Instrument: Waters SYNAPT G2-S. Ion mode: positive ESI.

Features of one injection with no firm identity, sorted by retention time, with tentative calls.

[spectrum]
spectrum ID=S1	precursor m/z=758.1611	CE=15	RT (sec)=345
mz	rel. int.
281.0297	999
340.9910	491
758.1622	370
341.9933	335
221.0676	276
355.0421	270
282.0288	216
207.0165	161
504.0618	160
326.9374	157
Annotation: Formula candidates: C38H33NO14P+ 0.29; C31H37NO19P+ 0.24. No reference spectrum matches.

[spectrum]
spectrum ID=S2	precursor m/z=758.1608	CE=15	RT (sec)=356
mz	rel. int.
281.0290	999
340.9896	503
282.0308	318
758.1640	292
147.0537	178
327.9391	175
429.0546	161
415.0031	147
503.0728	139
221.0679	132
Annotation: Formula: undetermined. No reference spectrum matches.

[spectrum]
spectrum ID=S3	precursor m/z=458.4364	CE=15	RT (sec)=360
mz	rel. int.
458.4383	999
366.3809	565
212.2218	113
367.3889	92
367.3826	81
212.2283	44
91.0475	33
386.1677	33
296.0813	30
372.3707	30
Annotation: Formula candidates: C31H56NO+ 0.35. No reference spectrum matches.

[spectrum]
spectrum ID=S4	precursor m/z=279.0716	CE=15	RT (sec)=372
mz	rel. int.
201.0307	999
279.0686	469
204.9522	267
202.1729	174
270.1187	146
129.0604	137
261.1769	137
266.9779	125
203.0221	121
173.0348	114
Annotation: Formula candidates: C11H11N4O5+ 0.09. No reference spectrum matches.

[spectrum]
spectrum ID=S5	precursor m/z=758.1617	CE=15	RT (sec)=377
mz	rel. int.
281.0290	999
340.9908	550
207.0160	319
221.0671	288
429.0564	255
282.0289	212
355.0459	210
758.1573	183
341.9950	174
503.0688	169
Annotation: Formula candidates: C38H33NO14P+ 0.25. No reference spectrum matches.

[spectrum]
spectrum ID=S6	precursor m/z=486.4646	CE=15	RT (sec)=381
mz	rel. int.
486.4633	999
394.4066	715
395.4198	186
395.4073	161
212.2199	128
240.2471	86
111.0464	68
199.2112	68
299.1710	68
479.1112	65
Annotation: Formula candidates: C33H60NO+ 0.11. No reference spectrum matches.

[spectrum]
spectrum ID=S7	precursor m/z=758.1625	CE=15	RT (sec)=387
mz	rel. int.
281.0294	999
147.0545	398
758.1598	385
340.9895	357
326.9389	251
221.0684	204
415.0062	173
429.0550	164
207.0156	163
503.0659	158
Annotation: Formula candidates: C38H33NO14P+ 0.32. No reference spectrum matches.

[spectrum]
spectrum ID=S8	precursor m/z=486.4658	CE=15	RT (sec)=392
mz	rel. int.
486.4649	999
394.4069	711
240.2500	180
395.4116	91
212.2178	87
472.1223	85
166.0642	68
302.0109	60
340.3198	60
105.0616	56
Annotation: Formula candidates: C33H60NO+ 0.34. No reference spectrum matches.
